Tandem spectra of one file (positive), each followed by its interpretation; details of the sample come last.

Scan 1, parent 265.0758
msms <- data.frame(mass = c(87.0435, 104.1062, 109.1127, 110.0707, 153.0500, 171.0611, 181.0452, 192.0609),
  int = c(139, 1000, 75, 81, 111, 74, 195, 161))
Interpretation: By mass alone: 110.0707 C5H8N3+. Retention 1.5 min.

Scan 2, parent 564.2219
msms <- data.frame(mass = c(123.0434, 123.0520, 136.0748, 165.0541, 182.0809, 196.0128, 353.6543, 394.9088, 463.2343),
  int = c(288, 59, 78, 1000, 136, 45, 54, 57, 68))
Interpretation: By mass alone: 136.0748 C8H10NO+, 123.0434 C7H7O2+. Ranked ion formulas (unconfirmed): C29H35NNaO9+ (score 0.09, explains 86%). Retention 1.9 min.

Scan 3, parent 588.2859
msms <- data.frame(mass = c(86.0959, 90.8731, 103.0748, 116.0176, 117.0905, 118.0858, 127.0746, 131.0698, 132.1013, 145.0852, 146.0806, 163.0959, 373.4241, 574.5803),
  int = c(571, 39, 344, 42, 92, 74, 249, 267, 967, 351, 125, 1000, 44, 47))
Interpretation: By mass alone: 163.0959 C7H15O4+, 132.1013 C6H14NO2+, 86.0959 C5H12N+. Often a marker: 86.0959 (leucine or isoleucine immonium); isomers are possible. Ranked ion formulas (unconfirmed): C24H46NO15+ (score 0.71, explains 88%); C28H48NO8P2+ (score 0.15, explains 88%); C37H38N3O4+ (score 0.10, explains 88%). Retention 1.9 min.

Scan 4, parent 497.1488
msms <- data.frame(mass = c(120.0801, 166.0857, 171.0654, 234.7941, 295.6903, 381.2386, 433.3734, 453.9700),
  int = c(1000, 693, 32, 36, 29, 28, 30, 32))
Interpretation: By mass alone: 166.0857 C9H12NO2+, 120.0801 C8H10N+. Often a marker: 120.0801 (phenylalanine immonium); isomers are possible. Ranked ion formulas (unconfirmed): C24H25N4O6S+ (score 0.09, explains 69%); C18H26N4NaO11+ (score 0.08, explains 69%). Retention 2.1 min.

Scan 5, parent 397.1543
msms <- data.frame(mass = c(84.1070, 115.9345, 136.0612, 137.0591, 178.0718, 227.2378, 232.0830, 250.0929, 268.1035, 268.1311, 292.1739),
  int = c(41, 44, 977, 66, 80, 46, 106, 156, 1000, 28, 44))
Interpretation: By mass alone: 137.0591 C8H9O2+, 136.0612 C5H6N5+. Often a marker: 136.0612 (protonated adenine); isomers are possible. Retention 2.8 min.

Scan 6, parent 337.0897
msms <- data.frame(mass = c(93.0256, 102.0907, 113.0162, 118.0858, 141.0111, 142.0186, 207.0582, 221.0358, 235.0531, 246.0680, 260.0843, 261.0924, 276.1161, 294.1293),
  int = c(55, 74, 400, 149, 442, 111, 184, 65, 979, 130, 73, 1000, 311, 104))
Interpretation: By mass alone: 118.0858 C5H12NO2+, 102.0907 C5H12NO+. Retention 2.9 min.

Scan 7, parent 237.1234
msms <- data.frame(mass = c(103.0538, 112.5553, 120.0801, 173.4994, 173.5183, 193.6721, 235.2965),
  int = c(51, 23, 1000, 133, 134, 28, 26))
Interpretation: Main product ions: 120.0801 C8H10N+, 103.0538 C8H7+. C12H17N2O3+; most likely C12H16N2O3 as [M+H]+. No structure assigned. Retention 4.0 min.
Possible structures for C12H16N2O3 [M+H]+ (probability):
Ala-phe, CC(N)C(=O)NC(Cc1ccccc1)C(=O)O: 0.06
beta-Ala-Phe, NCCC(=O)NC(Cc1ccccc1)C(=O)O: 0.04
Phe-beta-Ala, NC(Cc1ccccc1)C(=O)NCCC(=O)O: 0.03
other: 0.87

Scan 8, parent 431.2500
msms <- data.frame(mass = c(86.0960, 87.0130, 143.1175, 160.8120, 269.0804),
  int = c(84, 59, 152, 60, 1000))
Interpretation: By mass alone: 143.1175 C7H15N2O+, 86.0960 C5H12N+. Retention 6.1 min.

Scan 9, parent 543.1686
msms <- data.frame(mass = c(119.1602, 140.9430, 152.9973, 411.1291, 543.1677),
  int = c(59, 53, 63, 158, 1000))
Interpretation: Ion formula probably C22H32NaO14+. A better scan would help confirm this. Retention 7.2 min.

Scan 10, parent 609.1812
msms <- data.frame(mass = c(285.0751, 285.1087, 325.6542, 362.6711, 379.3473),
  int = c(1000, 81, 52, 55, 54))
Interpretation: Neutral losses: C12H20O10 to 285.0751. C28H33O15+; most likely C28H32O15 as [M+H]+. No structure assigned. Retention 7.5 min.
Possible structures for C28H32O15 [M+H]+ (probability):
COc1ccc(-c2coc3cc(OC4OC(COC5OC(CO)C(O)C(O)C5O)C(O)C(O)C4O)cc(O)c3c2=O)cc1: 0.12
other: 0.88

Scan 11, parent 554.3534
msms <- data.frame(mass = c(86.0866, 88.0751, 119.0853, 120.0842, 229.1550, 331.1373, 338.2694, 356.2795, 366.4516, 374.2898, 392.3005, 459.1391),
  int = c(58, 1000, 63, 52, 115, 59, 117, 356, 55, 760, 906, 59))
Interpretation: Ion formula C26H52NO11+; adduct and structure open. Retention 8.4 min.

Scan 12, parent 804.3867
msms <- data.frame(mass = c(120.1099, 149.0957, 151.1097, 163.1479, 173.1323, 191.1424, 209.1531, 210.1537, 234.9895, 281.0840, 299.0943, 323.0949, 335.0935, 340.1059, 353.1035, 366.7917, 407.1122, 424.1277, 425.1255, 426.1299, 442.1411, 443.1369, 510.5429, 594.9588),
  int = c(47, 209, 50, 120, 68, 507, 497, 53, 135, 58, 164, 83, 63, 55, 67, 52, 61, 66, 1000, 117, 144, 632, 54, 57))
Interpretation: By mass alone: 163.1479 C12H19+, 149.0957 C10H13O+. Retention 8.6 min.

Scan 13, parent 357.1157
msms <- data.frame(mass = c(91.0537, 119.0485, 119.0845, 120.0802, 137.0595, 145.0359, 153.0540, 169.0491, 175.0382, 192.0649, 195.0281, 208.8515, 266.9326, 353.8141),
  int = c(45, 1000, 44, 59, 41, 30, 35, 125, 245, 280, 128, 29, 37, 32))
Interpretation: By mass alone: 169.0491 C8H9O4+, 120.0802 C8H10N+. Retention 8.8 min.

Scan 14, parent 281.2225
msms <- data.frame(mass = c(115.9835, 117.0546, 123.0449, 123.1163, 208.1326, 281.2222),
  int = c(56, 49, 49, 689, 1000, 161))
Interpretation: Fragments: 208.1326 C12H18NO2+, 123.1163 C9H15+. C16H29N2O2+; most likely C16H28N2O2 as [M+H]+. No structure assigned. Retention 9.2 min.

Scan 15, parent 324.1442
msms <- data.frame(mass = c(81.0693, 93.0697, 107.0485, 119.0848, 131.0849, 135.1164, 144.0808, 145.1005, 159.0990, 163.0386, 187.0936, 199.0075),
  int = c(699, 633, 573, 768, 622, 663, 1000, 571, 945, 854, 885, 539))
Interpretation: Neutral losses: C6H12O6 to 144.0808. Ion formula probably C16H22NO6+. This ion alone may not settle the call. Retention 9.3 min.

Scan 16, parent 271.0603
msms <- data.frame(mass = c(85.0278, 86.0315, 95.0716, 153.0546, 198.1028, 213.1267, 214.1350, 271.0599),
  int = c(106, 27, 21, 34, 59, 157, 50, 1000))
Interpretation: Ion formula probably C15H11O5+. This ion alone may not settle the call. Retention 9.3 min.

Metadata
Organism or sample type: Sorghum bicolor
MS platform: Orbitrap Fusion
Sample: method: HSS T3 reversed-phase LC, positive ESI, Orbitrap Fusion; strain: accession PI56; material: root
Data set: Sorghum Root Metabolomics
